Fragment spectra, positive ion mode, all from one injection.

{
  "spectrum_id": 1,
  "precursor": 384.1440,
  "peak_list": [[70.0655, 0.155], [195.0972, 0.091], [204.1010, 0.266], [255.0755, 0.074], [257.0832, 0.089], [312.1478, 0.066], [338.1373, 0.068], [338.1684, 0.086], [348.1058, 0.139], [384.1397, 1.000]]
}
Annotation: Fragments with one fitting formula: 70.0655 C4H8N+. Often a marker: 70.0655 (proline immonium); isomers are possible. Observed at 12.6 min.

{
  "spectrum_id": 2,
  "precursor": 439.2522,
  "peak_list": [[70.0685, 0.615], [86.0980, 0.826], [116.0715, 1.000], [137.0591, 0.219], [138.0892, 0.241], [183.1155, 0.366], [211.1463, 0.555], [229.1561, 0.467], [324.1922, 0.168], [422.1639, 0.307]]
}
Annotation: Fragments with one fitting formula: 116.0715 C5H10NO2+. Observed at 12.6 min.

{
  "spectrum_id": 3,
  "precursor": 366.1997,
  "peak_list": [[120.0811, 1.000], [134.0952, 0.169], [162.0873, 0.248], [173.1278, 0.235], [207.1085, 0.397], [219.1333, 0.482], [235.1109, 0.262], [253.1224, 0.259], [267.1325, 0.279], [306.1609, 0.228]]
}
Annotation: Fragments with one fitting formula: 120.0811 C8H10N+. Often a marker: 120.0811 (phenylalanine immonium); isomers are possible. Observed at 12.7 min.

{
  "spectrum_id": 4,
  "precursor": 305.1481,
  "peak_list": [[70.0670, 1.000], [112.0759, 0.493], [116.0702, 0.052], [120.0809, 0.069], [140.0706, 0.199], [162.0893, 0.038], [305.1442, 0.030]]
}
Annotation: C16H21N2O4+; most likely C16H20N2O4 as [M+H]+. No structure assigned. Much of the strong signal is not assigned to this ion. Observed at 12.7 min.

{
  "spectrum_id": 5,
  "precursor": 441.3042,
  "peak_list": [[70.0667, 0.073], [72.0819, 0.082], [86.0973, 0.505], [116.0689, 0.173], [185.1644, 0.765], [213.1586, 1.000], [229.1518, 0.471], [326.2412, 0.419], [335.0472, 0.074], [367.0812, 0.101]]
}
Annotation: Best ion formula, uncertain: C22H41N4O5+. A better scan would help confirm this. Observed at 12.7 min.
Peak formulas, by exact mass: 213.1586 = C11H21N2O2+ | 185.1644 = C10H21N2O+ | 86.0973 = C5H12N+ | 72.0819 = C4H10N+

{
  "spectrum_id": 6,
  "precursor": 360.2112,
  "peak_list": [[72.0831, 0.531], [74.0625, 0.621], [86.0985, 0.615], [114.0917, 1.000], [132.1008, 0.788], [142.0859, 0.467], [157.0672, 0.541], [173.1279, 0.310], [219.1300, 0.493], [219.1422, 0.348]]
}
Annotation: No confident match or formula. Observed at 12.7 min.

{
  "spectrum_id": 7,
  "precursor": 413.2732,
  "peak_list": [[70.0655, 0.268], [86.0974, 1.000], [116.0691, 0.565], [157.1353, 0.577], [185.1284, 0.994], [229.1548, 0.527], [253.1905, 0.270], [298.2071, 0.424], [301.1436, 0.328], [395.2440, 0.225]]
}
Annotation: [M+H]+ of C20H36N4O5; a weak lead is CCC(C)C(N)C(=O)NC(CC(C)C)C(=O)NC(C)C(=O)N1CCCC1C(=O)O or something close to it. Class: Polypeptides. Observed at 12.7 min.
Peak formulas, by exact mass: 395.2440 = C20H33N3O5+• | 253.1905 = C14H25N2O2+ | 229.1548 = C11H21N2O3+ | 185.1284 = C9H17N2O2+ | 86.0974 = C5H12N+ | 70.0655 = C4H8N+

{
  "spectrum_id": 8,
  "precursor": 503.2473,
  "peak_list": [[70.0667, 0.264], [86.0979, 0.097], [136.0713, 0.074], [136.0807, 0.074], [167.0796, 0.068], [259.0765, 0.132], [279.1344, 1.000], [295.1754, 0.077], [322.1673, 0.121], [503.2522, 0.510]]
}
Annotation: Best ion formula, uncertain: C25H35N4O7+. A better scan would help confirm this. Observed at 12.7 min.
Peak formulas, by exact mass: 503.2522 = C25H35N4O7+ (precursor) | 279.1344 = C14H19N2O4+ | 259.0765 = C18H11O2+ | 136.0713 = C3H10N3O3+

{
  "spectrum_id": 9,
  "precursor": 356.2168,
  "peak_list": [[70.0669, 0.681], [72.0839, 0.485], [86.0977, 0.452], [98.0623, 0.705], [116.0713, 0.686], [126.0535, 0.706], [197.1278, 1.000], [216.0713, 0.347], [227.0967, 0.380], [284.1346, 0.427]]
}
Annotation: Ion formula C17H30N3O5+; adduct and structure open. A better scan would help confirm this. Observed at 12.7 min.

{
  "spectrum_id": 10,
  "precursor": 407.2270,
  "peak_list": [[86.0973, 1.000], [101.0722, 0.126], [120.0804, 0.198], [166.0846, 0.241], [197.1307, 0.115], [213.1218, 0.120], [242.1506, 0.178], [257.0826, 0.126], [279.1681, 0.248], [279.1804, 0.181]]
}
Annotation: C20H31N4O5+; most likely C20H30N4O5 as [M+H]+. No structure assigned. Observed at 12.7 min.
Peak formulas, by exact mass: 279.1804 = C14H23N4O2+ | 279.1681 = C10H23N4O5+ | 242.1506 = C11H20N3O3+ | 120.0804 = C8H10N+ | 86.0973 = C5H12N+
Chance of each structure for C20H30N4O5 [M+H]+: Gln-Leu-Phe, CC(C)CC(NC(=O)C(N)CCC(N)=O)C(=O)NC(Cc1ccccc1)C(=O)O: 6% | Leu-Gln-Phe, CC(C)CC(N)C(=O)NC(CCC(N)=O)C(=O)NC(Cc1ccccc1)C(=O)O: 5% | Gln-Ile-Phe, CCC(C)C(NC(=O)C(N)CCC(N)=O)C(=O)NC(Cc1ccccc1)C(=O)O: 5% | other: 84%

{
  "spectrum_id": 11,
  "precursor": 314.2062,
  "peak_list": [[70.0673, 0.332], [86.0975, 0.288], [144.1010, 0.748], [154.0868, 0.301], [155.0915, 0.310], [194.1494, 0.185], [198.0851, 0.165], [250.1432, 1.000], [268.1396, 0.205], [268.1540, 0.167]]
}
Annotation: Best ion formula, uncertain: C15H28N3O4+. Observed at 12.8 min.
Peak formulas, by exact mass: 268.1540 = C14H22NO4+ (loss of CH6N2) | 250.1432 = C14H20NO3+ (loss of CH8N2O) | 194.1494 = C7H20N3O3+ | 154.0868 = C8H12NO2+ | 144.1010 = C7H14NO2+ | 86.0975 = C5H12N+

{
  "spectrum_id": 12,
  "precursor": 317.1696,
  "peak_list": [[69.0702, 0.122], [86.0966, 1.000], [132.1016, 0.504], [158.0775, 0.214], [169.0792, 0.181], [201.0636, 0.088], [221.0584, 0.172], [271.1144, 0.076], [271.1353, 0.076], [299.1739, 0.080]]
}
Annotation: Formula candidates: C14H25N2O6+ 0.09. Fragments with one fitting formula: 86.0966 C5H12N+, 69.0702 C5H9+. Often a marker: 86.0966 (leucine or isoleucine immonium); isomers are possible. Observed at 12.8 min.

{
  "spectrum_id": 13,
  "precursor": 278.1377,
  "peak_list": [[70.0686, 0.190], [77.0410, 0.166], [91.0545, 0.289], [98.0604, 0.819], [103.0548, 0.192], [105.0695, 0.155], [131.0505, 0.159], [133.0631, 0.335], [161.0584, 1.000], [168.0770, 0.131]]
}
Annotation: C15H20NO4+; most likely C15H19NO4 as [M+H]+. No structure assigned. Observed at 12.8 min.

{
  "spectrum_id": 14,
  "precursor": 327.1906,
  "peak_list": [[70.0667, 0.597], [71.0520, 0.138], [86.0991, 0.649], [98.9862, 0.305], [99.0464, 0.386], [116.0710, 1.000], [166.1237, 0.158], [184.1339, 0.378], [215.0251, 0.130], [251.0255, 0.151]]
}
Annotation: Fragments with one fitting formula: 166.1237 C10H16NO+, 116.0710 C5H10NO2+. Observed at 12.8 min.

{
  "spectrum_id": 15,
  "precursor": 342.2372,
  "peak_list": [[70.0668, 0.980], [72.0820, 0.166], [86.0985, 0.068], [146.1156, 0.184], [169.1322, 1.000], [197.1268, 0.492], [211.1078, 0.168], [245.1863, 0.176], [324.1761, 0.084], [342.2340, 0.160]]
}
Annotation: Best ion formula, uncertain: C17H32N3O4+. A better scan would help confirm this. Observed at 12.8 min.

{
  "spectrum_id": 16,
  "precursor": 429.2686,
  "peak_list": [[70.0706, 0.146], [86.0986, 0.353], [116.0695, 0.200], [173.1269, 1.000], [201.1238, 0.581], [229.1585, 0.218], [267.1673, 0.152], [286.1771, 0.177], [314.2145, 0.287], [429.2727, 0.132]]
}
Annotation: Best ion formula, uncertain: C20H37N4O6+. Observed at 12.8 min.

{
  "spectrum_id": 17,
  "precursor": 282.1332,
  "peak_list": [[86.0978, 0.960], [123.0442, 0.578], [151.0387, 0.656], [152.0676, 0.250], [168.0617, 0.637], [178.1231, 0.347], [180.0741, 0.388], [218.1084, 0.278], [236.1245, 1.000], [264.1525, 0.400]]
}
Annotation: No annotation. Observed at 12.8 min.

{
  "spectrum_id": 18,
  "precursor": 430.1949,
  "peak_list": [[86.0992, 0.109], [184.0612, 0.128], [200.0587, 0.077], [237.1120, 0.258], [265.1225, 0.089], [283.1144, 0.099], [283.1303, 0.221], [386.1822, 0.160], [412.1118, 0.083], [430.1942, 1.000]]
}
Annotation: Best ion formula, uncertain: C20H29N3NaO6+. Another ion of the same compound would help confirm this. Observed at 12.8 min.
Peak formulas, by exact mass: 430.1942 = C20H29N3NaO6+ (precursor) | 386.1822 = C19H27N2NaO5+• | 283.1144 = C12H20NaO6+ | 265.1225 = C18H17O2+ | 237.1120 = C13H17O4+ | 184.0612 = C8H10NO4+

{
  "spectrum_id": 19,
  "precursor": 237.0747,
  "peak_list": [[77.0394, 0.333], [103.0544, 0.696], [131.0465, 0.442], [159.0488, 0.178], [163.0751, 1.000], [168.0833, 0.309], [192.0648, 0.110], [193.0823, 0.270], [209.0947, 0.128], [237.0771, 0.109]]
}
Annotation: C12H13O5+; most likely C12H12O5 as [M+H]+. No structure assigned. Observed at 12.8 min.
Peak formulas, by exact mass: 237.0771 = C12H13O5+ (precursor) | 163.0751 = C10H11O2+ (loss of C2H2O3) | 103.0544 = C8H7+ | 77.0394 = C6H5+

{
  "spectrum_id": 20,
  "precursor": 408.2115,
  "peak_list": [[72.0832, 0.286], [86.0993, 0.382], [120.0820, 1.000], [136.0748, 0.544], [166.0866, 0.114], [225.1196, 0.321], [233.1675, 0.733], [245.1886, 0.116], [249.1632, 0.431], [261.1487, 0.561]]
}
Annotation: C20H30N3O6+; most likely C20H29N3O6 as [M+H]+. No structure assigned. Observed at 12.8 min.

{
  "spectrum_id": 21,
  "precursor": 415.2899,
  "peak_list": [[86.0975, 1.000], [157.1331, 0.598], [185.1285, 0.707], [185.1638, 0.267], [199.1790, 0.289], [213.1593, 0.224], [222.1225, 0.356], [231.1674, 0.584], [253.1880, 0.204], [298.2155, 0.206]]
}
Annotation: Best ion formula, uncertain: C20H39N4O5+. Observed at 12.8 min.
Peak formulas, by exact mass: 253.1880 = C9H25N4O4+ | 222.1225 = C11H16N3O2+ | 213.1593 = C11H21N2O2+ | 185.1638 = C10H21N2O+ | 185.1285 = C9H17N2O2+ | 157.1331 = C8H17N2O+ | 86.0975 = C5H12N+

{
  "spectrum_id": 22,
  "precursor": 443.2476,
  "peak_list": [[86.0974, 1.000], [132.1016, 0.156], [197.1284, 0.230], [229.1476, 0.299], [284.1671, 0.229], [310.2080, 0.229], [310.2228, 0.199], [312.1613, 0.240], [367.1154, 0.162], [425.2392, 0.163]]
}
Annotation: Precursor loses H2O to 425.2392. Fragments with one fitting formula: 86.0974 C5H12N+. Often a marker: 86.0974 (leucine or isoleucine immonium); isomers are possible. Observed at 12.8 min.

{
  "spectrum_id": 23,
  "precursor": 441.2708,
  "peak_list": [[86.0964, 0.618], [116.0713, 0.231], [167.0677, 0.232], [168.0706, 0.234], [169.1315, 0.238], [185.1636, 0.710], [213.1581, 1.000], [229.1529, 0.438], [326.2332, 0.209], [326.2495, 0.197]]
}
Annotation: Fragments with one fitting formula: 116.0713 C5H10NO2+, 86.0964 C5H12N+. Often a marker: 86.0964 (leucine or isoleucine immonium); isomers are possible. Observed at 12.9 min.

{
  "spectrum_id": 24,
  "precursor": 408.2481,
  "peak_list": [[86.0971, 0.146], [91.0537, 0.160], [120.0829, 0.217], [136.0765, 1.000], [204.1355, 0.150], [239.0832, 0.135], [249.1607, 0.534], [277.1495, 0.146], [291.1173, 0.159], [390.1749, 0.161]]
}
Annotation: C21H34N3O5+; most likely C21H33N3O5 as [M+H]+. No structure assigned. Observed at 12.9 min.
Peak formulas, by exact mass: 249.1607 = C14H21N2O2+ | 136.0765 = C8H10NO+ | 91.0537 = C7H7+ | 86.0971 = C5H12N+
Chance of each structure for C21H33N3O5 [M+H]+: Tyr-Leu-Leu, CC(C)CC(NC(=O)C(CC(C)C)NC(=O)C(N)Cc1ccc(O)cc1)C(=O)O: 15% | Neurotensin 11-13, CCC(C)C(NC(=O)C(N)Cc1ccc(O)cc1)C(=O)NC(CC(C)C)C(=O)O: 10% | Tyr-Ile-Ile, CCC(C)C(NC(=O)C(NC(=O)C(N)Cc1ccc(O)cc1)C(C)CC)C(=O)O: 9% | Tyr-Leu-Ile, CCC(C)C(NC(=O)C(CC(C)C)NC(=O)C(N)Cc1ccc(O)cc1)C(=O)O: 6% | Leu-Tyr-Ile, CCC(C)C(NC(=O)C(Cc1ccc(O)cc1)NC(=O)C(N)CC(C)C)C(=O)O: 5% | other: 55%

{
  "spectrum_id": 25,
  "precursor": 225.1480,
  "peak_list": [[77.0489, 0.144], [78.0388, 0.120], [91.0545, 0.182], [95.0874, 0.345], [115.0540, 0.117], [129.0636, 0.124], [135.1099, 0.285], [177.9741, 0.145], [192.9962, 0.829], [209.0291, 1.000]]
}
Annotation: Best ion formula, uncertain: C13H21O3+. Much of the strong signal is not assigned to this ion. Observed at 12.9 min.

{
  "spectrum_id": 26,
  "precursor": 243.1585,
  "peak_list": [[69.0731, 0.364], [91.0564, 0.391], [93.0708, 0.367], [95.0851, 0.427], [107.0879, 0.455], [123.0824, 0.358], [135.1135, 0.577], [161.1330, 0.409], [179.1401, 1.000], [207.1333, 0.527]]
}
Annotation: C13H23O4+; most likely C13H22O4 as [M+H]+. No structure assigned. Much of the strong signal is not assigned to this ion. Observed at 12.9 min.

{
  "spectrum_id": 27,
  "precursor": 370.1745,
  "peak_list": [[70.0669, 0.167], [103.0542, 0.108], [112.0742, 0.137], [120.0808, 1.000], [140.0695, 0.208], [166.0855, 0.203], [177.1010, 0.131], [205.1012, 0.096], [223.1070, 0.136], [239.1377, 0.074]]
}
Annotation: [M+H]+ of C20H23N3O4; probably Phe-Gly-Phe, NC(Cc1ccccc1)C(=O)NCC(=O)NC(Cc1ccccc1)C(=O)O or a near isomer. Observed at 12.9 min.
Peak formulas, by exact mass: 239.1377 = C12H19N2O3+ | 223.1070 = C11H15N2O3+ | 205.1012 = C16H13+ | 166.0855 = C9H12NO2+ | 120.0808 = C8H10N+ | 103.0542 = C8H7+
Chance of each structure for C20H23N3O4 [M+H]+: Phe-Gly-Phe, NC(Cc1ccccc1)C(=O)NCC(=O)NC(Cc1ccccc1)C(=O)O: 73% | other: 27%

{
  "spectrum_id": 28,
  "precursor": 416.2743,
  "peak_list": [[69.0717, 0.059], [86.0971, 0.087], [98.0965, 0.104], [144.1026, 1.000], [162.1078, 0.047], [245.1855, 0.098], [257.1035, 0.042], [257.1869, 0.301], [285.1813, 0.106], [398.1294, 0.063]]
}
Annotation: Best ion formula, uncertain: C20H38N3O6+. Observed at 12.9 min.
Peak formulas, by exact mass: 285.1813 = C14H25N2O4+ | 257.1869 = C13H25N2O3+ | 257.1035 = C12H17O6+ | 245.1855 = C12H25N2O3+ | 144.1026 = C7H14NO2+ | 98.0965 = C6H12N+ | 86.0971 = C5H12N+

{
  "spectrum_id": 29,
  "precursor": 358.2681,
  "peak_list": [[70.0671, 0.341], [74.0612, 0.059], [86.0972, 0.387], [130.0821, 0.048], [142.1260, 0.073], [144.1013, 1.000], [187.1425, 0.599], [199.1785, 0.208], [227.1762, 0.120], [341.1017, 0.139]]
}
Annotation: Best ion formula, uncertain: C18H36N3O4+. A better scan would help confirm this. Observed at 13.0 min.
Peak formulas, by exact mass: 227.1762 = C12H23N2O2+ | 144.1013 = C7H14NO2+ | 86.0972 = C5H12N+ | 74.0612 = C3H8NO+
Chance of each structure for C18H35N3O4 [M+H]+: Ile-Ile-Ile, CCC(C)C(N)C(=O)NC(C(=O)NC(C(=O)O)C(C)CC)C(C)CC: 9% | Leu-leu-leu, CC(C)CC(N)C(=O)NC(CC(C)C)C(=O)NC(CC(C)C)C(=O)O: 8% | Ile-Leu-Leu, CCC(C)C(N)C(=O)NC(CC(C)C)C(=O)NC(CC(C)C)C(=O)O: 6% | Ile-Ile-Leu, CCC(C)C(N)C(=O)NC(C(=O)NC(CC(C)C)C(=O)O)C(C)CC: 3% | Leu-Ile-Ile, CCC(C)C(NC(=O)C(NC(=O)C(N)CC(C)C)C(C)CC)C(=O)O: 3% | other: 71%

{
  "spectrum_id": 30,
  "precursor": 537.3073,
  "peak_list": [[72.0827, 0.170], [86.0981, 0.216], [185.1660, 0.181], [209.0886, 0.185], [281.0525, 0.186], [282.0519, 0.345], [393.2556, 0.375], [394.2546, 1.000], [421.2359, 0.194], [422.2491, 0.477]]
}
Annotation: Best ion formula, uncertain: C26H42N5O7+. The selected precursor is its M+1 isotope peak. Observed at 13.0 min.

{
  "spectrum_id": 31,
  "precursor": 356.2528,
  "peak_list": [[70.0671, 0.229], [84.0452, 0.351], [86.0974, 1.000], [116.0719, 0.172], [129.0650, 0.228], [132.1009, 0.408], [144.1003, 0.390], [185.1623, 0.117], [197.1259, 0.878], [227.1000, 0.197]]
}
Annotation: Fragments with one fitting formula: 86.0974 C5H12N+, 84.0452 C4H6NO+. Often a marker: 86.0974 (leucine or isoleucine immonium), 84.0452 (glutamate or glutamine fragment); isomers are possible. Observed at 13.0 min.

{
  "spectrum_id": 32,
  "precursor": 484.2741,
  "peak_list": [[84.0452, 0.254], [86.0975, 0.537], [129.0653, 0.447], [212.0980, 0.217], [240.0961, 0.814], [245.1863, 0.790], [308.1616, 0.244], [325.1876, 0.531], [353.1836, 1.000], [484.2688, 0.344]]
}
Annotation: C22H38N5O7+; most likely C22H37N5O7 as [M+H]+. No structure assigned. Class: Polypeptides. Observed at 13.0 min.
Peak formulas, by exact mass: 325.1876 = C15H25N4O4+ | 308.1616 = C15H22N3O4+ | 245.1863 = C12H25N2O3+ | 129.0653 = C5H9N2O2+ | 86.0975 = C5H12N+ | 84.0452 = C4H6NO+

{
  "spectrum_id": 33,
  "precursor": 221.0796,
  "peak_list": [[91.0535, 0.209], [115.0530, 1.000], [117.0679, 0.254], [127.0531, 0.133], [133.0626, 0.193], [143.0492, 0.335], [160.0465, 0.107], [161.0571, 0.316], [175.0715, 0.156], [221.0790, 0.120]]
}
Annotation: Not annotated. Observed at 13.0 min.

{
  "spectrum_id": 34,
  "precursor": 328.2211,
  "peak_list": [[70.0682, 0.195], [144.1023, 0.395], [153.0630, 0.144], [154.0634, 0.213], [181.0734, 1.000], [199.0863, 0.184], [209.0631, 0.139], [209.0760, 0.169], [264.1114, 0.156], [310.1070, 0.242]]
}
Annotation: C16H30N3O4+; most likely C16H29N3O4 as [M+H]+. No structure assigned. A better scan would help confirm this. Observed at 13.0 min.
Peak formulas, by exact mass: 181.0734 = C9H11NO3+• | 154.0634 = C8H10O3+• | 144.1023 = C7H14NO2+

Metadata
Source given for the study: vinegar
Instrument: Agilent 5977B,  TripleTOF5600
Material: commercial vinegar
Project: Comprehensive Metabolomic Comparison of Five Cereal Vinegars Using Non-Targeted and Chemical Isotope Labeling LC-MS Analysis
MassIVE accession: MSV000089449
